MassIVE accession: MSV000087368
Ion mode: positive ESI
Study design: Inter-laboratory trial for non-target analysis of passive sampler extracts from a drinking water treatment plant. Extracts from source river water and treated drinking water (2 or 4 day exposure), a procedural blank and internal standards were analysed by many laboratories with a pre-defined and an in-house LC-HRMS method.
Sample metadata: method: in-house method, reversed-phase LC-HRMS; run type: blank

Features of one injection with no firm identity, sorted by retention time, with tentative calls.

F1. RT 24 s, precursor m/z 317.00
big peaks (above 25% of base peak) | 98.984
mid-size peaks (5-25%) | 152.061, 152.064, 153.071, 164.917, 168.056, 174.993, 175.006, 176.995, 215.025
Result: Reads as inorganic or metal-containing ion. A better scan would help confirm this.

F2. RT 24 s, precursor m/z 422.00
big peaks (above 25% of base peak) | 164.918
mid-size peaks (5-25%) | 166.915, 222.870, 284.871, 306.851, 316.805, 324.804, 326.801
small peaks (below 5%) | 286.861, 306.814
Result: Reads as inorganic or metal-containing ion.

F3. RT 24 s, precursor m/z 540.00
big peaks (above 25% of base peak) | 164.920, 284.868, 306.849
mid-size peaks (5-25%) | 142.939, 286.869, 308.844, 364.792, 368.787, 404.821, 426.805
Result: Reads as inorganic or metal-containing ion.

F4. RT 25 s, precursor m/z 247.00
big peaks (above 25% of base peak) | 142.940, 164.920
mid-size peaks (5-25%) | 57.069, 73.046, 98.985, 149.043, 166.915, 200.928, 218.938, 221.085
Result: Reads as inorganic or metal-containing ion. A better scan would help confirm this.

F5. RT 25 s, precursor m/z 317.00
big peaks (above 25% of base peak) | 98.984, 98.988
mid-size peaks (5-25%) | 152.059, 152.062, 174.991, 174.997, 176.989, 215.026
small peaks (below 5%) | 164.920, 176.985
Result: Reads as inorganic or metal-containing ion. A better scan would help confirm this.

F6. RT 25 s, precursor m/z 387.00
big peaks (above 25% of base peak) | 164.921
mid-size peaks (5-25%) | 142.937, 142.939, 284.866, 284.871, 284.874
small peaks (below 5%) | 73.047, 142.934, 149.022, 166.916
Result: Reads as inorganic or metal-containing ion.

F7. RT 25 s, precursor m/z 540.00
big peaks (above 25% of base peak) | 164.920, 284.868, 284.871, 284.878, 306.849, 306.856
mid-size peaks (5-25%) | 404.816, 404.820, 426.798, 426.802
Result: Reads as inorganic or metal-containing ion.

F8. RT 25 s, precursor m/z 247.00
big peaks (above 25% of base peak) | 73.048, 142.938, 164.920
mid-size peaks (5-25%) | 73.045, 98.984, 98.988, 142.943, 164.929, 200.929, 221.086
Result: Reads as inorganic or metal-containing ion. A better scan would help confirm this.

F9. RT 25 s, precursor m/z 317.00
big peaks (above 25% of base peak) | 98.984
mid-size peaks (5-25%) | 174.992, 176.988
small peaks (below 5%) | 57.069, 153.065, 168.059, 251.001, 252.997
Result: Reads as inorganic or metal-containing ion. A better scan would help confirm this.

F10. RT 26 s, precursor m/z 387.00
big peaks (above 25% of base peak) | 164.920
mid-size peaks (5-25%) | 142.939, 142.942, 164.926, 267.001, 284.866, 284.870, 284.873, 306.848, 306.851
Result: Reads as inorganic or metal-containing ion.

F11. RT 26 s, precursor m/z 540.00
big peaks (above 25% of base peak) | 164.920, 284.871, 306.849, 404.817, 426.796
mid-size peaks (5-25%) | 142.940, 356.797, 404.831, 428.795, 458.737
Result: Reads as inorganic or metal-containing ion.

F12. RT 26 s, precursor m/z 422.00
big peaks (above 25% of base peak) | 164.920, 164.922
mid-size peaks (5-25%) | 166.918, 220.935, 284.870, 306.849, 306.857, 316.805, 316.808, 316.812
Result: Reads as inorganic or metal-containing ion.

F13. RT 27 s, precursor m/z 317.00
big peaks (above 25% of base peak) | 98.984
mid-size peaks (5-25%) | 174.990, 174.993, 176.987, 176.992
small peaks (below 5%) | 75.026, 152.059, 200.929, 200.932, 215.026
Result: Reads as inorganic or metal-containing ion. A better scan would help confirm this.

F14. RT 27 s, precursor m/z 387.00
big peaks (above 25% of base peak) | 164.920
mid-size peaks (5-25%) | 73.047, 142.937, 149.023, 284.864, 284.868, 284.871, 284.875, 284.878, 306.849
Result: Reads as inorganic or metal-containing ion.

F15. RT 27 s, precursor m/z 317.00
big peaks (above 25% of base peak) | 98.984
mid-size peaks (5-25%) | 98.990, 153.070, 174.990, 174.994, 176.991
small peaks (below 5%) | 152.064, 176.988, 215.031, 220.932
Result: Reads as inorganic or metal-containing ion. A better scan would help confirm this.

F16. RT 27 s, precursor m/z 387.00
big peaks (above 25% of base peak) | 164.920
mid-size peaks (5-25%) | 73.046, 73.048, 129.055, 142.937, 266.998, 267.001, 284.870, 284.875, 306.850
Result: Reads as inorganic or metal-containing ion.

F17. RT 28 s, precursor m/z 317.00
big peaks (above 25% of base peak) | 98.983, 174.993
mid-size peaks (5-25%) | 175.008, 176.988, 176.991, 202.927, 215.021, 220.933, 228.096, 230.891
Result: Reads as inorganic or metal-containing ion. A better scan would help confirm this.

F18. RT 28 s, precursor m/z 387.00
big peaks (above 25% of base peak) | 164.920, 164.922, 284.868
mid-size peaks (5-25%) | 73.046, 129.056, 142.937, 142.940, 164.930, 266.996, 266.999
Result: Reads as inorganic or metal-containing ion. A better scan would help confirm this.

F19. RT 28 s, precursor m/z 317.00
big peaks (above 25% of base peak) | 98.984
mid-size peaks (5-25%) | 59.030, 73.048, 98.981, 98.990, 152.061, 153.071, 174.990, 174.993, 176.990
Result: Reads as inorganic or metal-containing ion. A better scan would help confirm this.

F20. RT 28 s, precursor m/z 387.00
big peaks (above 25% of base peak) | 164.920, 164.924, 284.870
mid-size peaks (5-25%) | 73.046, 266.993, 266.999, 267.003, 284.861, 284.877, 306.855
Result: Reads as inorganic or metal-containing ion.

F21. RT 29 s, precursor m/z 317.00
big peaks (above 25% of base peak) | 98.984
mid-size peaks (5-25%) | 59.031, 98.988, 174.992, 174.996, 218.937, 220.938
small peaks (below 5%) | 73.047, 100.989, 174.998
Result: Reads as inorganic or metal-containing ion. A better scan would help confirm this.

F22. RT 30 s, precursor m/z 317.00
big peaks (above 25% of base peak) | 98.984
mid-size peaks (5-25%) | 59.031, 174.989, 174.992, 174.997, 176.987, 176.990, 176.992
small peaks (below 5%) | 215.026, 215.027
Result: Reads as inorganic or metal-containing ion. A better scan would help confirm this.

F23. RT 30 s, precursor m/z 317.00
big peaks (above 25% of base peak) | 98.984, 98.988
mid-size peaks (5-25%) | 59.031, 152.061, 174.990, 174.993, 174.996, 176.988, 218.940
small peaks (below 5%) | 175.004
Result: Reads as inorganic or metal-containing ion. A better scan would help confirm this.

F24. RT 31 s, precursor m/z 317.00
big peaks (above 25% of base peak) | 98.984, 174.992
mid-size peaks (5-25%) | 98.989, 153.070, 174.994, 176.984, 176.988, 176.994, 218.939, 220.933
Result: Reads as inorganic or metal-containing ion. A better scan would help confirm this.

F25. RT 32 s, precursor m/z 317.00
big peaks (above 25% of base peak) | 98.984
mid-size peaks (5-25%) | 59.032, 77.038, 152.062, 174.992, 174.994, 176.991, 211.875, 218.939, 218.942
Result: Reads as inorganic or metal-containing ion. A better scan would help confirm this.

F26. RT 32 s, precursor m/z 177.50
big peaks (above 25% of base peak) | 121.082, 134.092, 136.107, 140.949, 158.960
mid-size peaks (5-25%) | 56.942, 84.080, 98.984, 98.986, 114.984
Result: Not annotated.

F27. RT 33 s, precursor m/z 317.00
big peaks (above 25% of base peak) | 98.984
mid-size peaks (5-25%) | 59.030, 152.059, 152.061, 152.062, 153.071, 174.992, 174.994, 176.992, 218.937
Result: Reads as inorganic or metal-containing ion. A better scan would help confirm this.

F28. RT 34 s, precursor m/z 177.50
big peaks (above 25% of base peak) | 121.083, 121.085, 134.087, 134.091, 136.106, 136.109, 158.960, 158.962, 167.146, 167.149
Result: Unassigned.

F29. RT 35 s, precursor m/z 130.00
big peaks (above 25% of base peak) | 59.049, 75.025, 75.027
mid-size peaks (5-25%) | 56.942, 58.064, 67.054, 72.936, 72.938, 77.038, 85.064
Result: No confident match or formula.

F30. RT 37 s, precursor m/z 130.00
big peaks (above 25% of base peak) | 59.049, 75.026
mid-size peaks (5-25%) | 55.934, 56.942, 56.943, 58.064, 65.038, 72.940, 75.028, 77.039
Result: Not annotated.

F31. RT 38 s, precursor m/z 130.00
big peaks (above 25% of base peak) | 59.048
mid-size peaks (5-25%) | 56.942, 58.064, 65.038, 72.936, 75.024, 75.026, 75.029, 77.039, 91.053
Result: Unknown.

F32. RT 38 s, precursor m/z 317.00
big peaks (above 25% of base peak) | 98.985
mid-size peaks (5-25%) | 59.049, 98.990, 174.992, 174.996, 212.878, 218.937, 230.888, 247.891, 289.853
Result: Reads as inorganic or metal-containing ion.

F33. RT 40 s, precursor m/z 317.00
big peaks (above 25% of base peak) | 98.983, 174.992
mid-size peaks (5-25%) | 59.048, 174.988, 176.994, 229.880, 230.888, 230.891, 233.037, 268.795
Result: Reads as inorganic or metal-containing ion.

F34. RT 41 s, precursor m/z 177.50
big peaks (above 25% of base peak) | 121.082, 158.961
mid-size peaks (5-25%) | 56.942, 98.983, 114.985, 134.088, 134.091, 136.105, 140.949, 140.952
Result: Reads as inorganic or metal-containing ion. A better scan would help confirm this.
